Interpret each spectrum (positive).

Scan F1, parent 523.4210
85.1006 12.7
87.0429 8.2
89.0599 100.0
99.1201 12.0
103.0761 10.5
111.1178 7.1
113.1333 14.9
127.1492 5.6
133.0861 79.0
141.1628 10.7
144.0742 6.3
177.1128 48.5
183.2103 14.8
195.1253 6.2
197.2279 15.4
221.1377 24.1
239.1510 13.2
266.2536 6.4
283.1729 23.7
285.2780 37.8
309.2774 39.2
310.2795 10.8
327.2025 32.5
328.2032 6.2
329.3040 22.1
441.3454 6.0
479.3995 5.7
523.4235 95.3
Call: Low-mass fragments fit 141.1628 C10H21+, 133.0861 C6H13O3+, 89.0599 C4H9O2+, 85.1006 C6H13+. Possible markers: 133.0861 (polyethylene glycol unit), 89.0599 (polyethylene glycol unit). It comes off at 426 s.

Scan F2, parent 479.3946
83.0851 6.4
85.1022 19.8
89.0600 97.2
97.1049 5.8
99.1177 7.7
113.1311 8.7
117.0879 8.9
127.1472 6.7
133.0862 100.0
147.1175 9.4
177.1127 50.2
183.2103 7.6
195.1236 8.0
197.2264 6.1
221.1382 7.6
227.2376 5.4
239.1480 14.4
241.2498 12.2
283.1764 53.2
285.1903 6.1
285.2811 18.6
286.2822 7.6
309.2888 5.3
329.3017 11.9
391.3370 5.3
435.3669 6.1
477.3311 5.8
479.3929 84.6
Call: C26H55O7+; most likely C26H54O7 as [M+H]+. No structure assigned. This scan alone may not settle the call. Confidence 0.75. It comes off at 427 s.
Peaks: 83.0851 C6H11+; 127.1472 C9H19+; 147.1175 C11H15+; 183.2103 C13H27+; 197.2264 C14H29+; 239.1480 C10H23O6+; 435.3669 C24H51O6+ (loss of C2H4O); 479.3929 precursor
Ranked candidates for C26H54O7 [M+H]+: 3,6,9,12,15,18-Hexaoxadotriacontan-1-ol, CCCCCCCCCCCCCCOCCOCCOCCOCCOCCOCCO 0.18; CCCCCCCCCCOCCOCCOCCOCCOCCOCCCCCCO 0.03; something else 0.79

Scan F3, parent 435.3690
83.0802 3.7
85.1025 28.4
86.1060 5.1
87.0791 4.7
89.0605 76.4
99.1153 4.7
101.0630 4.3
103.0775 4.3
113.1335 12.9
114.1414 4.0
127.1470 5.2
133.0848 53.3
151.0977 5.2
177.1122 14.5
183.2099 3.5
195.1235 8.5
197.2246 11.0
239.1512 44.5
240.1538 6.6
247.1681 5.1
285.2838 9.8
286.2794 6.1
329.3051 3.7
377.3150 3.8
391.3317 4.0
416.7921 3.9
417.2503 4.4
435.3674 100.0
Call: C24H51O6+; most likely C24H50O6 as [M+H]+. No structure assigned. This scan alone may not settle the call. Confidence 0.73. It comes off at 429 s.
Peaks: 127.1470 C9H19+; 183.2099 C13H27+; 329.3051 C20H41O3+ (loss of C4H10O3); 435.3674 precursor
Ranked candidates for C24H50O6 [M+H]+: CCCCCCCCCCCCCCOCCOCCOCCOCCOCCO 0.34; CCCCCCCCOCCOCCOCCOCCOCCOCCCCCC 0.17; CCCCCCCCCCOCCOCCOCCOCCOCCOCCCC 0.04; CCCCCCCOCCOCCOCCOCCOCCOCCCCCCC 0.04; something else 0.41

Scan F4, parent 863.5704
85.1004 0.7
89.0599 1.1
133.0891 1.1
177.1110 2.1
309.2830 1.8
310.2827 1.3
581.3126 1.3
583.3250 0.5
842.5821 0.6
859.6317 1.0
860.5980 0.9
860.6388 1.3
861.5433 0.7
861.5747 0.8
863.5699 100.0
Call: Low-mass fragments fit 89.0599 C4H9O2+, 85.1004 C6H13+. Possible markers: 89.0599 (polyethylene glycol unit). It comes off at 429 s.

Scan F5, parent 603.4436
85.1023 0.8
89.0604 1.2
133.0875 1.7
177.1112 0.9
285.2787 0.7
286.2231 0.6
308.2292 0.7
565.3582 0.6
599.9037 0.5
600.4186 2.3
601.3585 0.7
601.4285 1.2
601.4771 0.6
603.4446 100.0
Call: Ion formula probably C31H64NaO9+. This ion alone may not settle the call. It comes off at 430 s.

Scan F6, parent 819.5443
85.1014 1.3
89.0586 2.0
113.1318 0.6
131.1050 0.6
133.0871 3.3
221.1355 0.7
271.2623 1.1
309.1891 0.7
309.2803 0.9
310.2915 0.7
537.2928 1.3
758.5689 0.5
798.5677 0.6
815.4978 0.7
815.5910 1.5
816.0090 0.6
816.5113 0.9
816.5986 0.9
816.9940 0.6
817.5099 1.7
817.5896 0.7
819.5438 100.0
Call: Low-mass fragments fit 113.1318 C8H17+, 85.1014 C6H13+. It comes off at 431 s.

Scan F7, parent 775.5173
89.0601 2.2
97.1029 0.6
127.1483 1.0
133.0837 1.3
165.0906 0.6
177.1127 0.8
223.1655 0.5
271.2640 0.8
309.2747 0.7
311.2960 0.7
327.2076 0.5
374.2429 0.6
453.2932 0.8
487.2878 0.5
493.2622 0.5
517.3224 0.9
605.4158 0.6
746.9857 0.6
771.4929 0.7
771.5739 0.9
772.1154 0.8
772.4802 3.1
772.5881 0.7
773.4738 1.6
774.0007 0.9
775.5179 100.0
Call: Low-mass fragments fit 127.1483 C9H19+, 89.0601 C4H9O2+. Possible markers: 89.0601 (polyethylene glycol unit). It comes off at 431 s.

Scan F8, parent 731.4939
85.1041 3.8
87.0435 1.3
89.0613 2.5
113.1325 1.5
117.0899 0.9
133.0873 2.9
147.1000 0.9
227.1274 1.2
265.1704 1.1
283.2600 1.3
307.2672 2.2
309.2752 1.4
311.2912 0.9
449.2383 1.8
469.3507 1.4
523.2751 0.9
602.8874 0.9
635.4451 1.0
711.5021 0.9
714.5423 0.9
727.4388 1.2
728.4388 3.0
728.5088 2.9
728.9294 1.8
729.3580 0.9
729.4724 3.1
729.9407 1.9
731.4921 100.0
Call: Low-mass fragments fit 113.1325 C8H17+, 87.0435 C4H7O2+. It comes off at 433 s.
